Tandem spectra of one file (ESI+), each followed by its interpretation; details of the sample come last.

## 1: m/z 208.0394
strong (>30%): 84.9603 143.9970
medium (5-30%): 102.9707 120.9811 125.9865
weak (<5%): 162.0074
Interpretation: Likely calcium adduct ion: CaC7H10N3O2+. Estimated probability 0.80. Retention time: 14.5 min.

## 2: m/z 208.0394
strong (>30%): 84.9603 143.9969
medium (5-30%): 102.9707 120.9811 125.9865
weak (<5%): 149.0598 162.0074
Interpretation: Likely calcium adduct ion: CaC7H10N3O2+. Estimated probability 0.80. Retention time: 14.9 min.

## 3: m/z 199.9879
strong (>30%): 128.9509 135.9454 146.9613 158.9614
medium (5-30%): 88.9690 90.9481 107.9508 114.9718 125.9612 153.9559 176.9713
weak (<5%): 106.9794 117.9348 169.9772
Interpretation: Likely inorganic or metal-containing ion. Estimated probability 0.80. Retention time: 14.7 min.

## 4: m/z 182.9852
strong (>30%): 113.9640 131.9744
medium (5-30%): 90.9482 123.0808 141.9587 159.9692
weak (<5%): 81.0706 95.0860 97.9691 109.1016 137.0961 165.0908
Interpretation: Likely inorganic or metal-containing ion. A better scan would help confirm this. Estimated probability 0.78. Retention time: 14.7 min.

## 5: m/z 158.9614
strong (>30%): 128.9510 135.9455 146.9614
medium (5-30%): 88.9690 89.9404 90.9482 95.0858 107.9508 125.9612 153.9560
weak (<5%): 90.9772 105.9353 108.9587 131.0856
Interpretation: Likely inorganic or metal-containing ion. Estimated probability 0.80. Retention time: 14.7 min.

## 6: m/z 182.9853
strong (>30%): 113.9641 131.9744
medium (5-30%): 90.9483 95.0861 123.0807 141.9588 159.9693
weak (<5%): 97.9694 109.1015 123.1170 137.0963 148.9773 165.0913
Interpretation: Likely iron adduct ion: FeC5H7N2O2+. A better scan would help confirm this. Estimated probability 0.92. Retention time: 15.0 min.

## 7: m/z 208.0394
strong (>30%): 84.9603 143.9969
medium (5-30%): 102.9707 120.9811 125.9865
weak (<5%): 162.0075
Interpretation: Likely calcium adduct ion: CaC7H10N3O2+. Estimated probability 0.80. Retention time: 14.8 min.

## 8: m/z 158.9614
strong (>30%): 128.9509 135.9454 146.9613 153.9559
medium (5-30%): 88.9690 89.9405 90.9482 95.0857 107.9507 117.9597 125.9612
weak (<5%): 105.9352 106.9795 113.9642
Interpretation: Likely inorganic or metal-containing ion. Estimated probability 0.80. Retention time: 14.7 min.

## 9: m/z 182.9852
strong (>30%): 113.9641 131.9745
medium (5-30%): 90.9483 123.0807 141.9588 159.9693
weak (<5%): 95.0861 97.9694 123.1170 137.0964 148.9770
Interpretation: Likely iron adduct ion: FeC5H7N2O2+. A better scan would help confirm this. Estimated probability 0.92. Retention time: 14.5 min.

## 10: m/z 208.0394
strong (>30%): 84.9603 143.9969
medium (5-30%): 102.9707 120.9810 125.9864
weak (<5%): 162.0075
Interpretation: Likely calcium adduct ion: CaC7H10N3O2+. Estimated probability 0.80. Retention time: 14.8 min.

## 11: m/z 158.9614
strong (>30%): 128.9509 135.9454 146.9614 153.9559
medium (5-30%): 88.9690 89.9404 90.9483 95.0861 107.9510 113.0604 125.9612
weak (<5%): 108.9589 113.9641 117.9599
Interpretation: Likely inorganic or metal-containing ion. Estimated probability 0.80. Retention time: 14.8 min.

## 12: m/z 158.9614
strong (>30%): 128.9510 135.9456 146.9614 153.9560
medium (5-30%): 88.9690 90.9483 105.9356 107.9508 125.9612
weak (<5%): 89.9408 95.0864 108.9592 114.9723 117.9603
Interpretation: Likely inorganic or metal-containing ion. Estimated probability 0.80. Retention time: 14.6 min.

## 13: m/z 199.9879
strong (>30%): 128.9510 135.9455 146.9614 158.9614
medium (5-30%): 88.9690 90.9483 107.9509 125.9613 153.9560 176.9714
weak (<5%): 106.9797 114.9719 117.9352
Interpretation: Likely inorganic or metal-containing ion. Estimated probability 0.80. Retention time: 14.5 min.

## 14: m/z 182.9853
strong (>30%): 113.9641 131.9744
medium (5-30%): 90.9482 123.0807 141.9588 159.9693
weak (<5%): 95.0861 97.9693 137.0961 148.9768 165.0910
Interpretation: Likely inorganic or metal-containing ion. A better scan would help confirm this. Estimated probability 0.78. Retention time: 14.8 min.

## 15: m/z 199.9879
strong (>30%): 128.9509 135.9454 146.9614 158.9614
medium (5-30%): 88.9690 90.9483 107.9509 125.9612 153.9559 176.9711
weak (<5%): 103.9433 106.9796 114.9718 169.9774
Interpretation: Likely inorganic or metal-containing ion. Estimated probability 0.80. Retention time: 14.9 min.

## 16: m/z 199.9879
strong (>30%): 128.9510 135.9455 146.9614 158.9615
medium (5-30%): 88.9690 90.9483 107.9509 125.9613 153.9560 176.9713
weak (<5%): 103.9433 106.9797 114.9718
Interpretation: Likely inorganic or metal-containing ion. Estimated probability 0.80. Retention time: 14.6 min.

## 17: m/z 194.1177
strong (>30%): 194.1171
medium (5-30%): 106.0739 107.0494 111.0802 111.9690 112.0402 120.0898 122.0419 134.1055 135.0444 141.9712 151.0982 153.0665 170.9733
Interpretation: Ion C11H16NO2+, likely [M+H]+ of C11H15NO2; structure open. Retention time: 15.0 min.

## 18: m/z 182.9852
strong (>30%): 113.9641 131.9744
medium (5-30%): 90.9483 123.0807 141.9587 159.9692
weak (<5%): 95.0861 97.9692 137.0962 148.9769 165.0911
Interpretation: Likely iron adduct ion: FeC5H7N2O2+. A better scan would help confirm this. Estimated probability 0.92. Retention time: 14.6 min.

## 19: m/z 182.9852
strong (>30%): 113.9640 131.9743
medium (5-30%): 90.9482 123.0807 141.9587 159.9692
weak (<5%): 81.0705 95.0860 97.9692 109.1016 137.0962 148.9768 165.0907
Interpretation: Likely inorganic or metal-containing ion. A better scan would help confirm this. Estimated probability 0.78. Retention time: 14.5 min.

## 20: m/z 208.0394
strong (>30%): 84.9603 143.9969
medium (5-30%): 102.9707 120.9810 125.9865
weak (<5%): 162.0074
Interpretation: Likely calcium adduct ion: CaC7H10N3O2+. Estimated probability 0.80. Retention time: 14.7 min.

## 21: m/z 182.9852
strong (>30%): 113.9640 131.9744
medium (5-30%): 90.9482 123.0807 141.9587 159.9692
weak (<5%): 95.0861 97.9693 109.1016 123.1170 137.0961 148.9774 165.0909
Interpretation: Likely iron adduct ion: FeC5H7N2O2+. A better scan would help confirm this. Estimated probability 0.92. Retention time: 14.9 min.

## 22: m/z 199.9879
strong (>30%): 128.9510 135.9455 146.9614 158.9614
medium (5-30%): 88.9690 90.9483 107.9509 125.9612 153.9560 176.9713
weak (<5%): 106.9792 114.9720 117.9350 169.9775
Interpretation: Likely inorganic or metal-containing ion. Estimated probability 0.80. Retention time: 14.7 min.

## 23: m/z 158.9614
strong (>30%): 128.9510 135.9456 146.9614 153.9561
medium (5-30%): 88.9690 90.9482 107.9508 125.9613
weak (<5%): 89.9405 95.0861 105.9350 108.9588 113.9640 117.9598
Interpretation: Likely inorganic or metal-containing ion. Estimated probability 0.80. Retention time: 14.5 min.

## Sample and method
Species named by the depositors: Bacillariophyta
MS platform: Q Exactive
Preparation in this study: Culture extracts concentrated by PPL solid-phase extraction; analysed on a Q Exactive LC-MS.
Extract: PPL solid-phase extraction
Data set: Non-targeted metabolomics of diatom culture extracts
